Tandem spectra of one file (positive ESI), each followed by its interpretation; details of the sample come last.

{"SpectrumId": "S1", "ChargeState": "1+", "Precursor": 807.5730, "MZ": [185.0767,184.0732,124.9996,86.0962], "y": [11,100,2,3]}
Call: Lipid PC 38:6 (C46H80NO8P, [M+H]+); chains and positions are not fixed. The selected precursor is its M+1 isotope peak. Eluted at 8.7 min. Energy setting: 30.

{"SpectrumId": "S2", "Precursor": 814.5591, "MZ": [814.5480,755.4633,632.4697,631.4694,625.5173,483.1683,339.2887,184.0733,146.9814,102.9851,102.8806,86.0965], "y": [13,24,9,100,14,9,10,62,60,8,10,25], "assignment": ["","","","","","","C21H39O3+","C5H15NO4P+","","","","C5H12N+"]}
Call: A weak lead: PC 36:4;O2, C44H80NO10P, [M+H]+. The spectrum may be mixed. Eluted at 9.0 min. Energy setting: 30.

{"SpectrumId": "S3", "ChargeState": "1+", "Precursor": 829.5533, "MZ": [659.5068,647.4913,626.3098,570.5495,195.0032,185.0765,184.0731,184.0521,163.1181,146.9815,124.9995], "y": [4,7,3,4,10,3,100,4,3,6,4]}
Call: Ion formula probably C46H80NNaO8P+. Class: Glycerophospholipids. The selected precursor is its M+1 isotope peak. Eluted at 9.1 min. Energy setting: 30.

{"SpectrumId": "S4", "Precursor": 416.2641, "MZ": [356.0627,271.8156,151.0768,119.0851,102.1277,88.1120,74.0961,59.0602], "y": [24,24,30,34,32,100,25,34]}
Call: By mass alone: 119.0851 C9H11+, 102.1277 C6H16N+, 88.1120 C5H14N+, 74.0961 C4H12N+, 59.0602 C2H7N2+. No confident formula. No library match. The spectrum may be mixed. Eluted at 9.2 min. Energy setting: 30.

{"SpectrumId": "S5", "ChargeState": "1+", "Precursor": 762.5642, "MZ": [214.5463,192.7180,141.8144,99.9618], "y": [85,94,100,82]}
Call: Ion formula probably C41H81NO9P+. Another ion of the same compound would help confirm this. Some main peaks are unassigned, so the spectrum may be mixed. Eluted at 9.2 min. Energy setting: 30.

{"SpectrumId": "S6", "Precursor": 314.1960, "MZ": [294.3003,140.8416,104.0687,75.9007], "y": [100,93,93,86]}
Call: Ion formula probably C16H28NO5+. Another ion of the same compound would help confirm this. Some main peaks are unassigned, so the spectrum may be mixed. Eluted at 9.4 min. Energy setting: 30.

{"SpectrumId": "S7", "Precursor": 772.4890, "MZ": [631.4664,492.4981,186.0782,185.0771,184.0731,164.0087], "y": [17,7,26,28,100,15], "assignment": ["","","","","","C2H8NNaO4P+"]}
Call: Ion formula probably C42H72NNaO8P+. Another ion of the same compound would help confirm this. Eluted at 9.5 min. Energy setting: 30.

{"SpectrumId": "S8", "Precursor": 262.1646, "MZ": [127.0755,99.0800,84.1062,79.9320], "y": [100,75,64,55], "assignment": ["C7H11O2+ (loss of C5H13NO3)","C6H11O+ (loss of C6H13NO4)","",""]}
Call: Ion formula probably C12H24NO5+. Eluted at 9.6 min. Energy setting: 30.

{"SpectrumId": "S9", "ChargeState": "1+", "Precursor": 832.5851, "MZ": [368.0979,184.0731,184.0517,125.6146,123.4030], "y": [2,100,4,2,2], "assignment": ["","C5H15NO4P+","","",""]}
Call: Ion C48H83NO8P+, likely [M+H]+ of C48H82NO8P; structure open. Class: Glycerophospholipids. Eluted at 9.7 min. Energy setting: 30.

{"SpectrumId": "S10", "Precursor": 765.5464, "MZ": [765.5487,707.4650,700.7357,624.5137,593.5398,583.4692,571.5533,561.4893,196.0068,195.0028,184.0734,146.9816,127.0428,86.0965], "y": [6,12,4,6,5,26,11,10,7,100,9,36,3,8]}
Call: Ion formula probably C40H79NO10P+. The selected precursor is its M+1 isotope peak. Eluted at 9.7 min. Energy setting: 30.

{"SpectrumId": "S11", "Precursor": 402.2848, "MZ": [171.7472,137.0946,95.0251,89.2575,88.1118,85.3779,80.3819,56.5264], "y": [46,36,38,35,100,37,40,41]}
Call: Ion formula probably C21H40NO6+. This scan alone may not settle the call. Some main peaks are unassigned, so the spectrum may be mixed. The spectrum may be mixed. Eluted at 9.8 min. Energy setting: 30.

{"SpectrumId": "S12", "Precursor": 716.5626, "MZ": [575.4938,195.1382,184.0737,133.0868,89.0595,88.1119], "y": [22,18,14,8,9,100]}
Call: By mass alone: 89.0595 C4H9O2+, 88.1119 C5H14N+. No confident formula. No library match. Eluted at 9.8 min. Energy setting: 30.

{"SpectrumId": "S13", "Precursor": 332.2430, "MZ": [169.0860,122.0522,99.9526,88.1122,54.9476], "y": [100,55,50,68,47], "assignment": ["C9H13O3+ (loss of C8H21NO2)","","","C5H14N+",""]}
Call: Ion formula probably C17H34NO5+. The spectrum may be mixed. Eluted at 9.9 min. Energy setting: 30.

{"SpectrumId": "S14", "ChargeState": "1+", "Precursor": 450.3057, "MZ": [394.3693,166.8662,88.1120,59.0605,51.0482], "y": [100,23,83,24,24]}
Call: By mass alone: 88.1120 C5H14N+, 59.0605 C2H7N2+. No confident formula. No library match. The spectrum may be mixed. Eluted at 9.9 min. Energy setting: 30.

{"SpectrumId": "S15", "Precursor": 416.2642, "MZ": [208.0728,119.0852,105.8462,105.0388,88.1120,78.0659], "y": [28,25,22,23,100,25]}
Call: By mass alone: 119.0852 C9H11+, 88.1120 C5H14N+. No confident formula. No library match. The spectrum may be mixed. Eluted at 9.9 min. Energy setting: 30.

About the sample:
Sample origin: Caenorhabditis elegans
Instrument: Thermo Orbitrap ID-X Tribrid
Study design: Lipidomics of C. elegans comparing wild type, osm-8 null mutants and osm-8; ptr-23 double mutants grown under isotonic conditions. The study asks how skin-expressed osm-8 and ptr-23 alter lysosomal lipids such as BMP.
Genotype: osm-8(dr170) mutant
Material: whole worms (day 1 adults)
Method: positive mode lipidomics, C18
Time: day 1 adult
Medium: NGM plates with OP50, 51 mM NaCl
Dataset: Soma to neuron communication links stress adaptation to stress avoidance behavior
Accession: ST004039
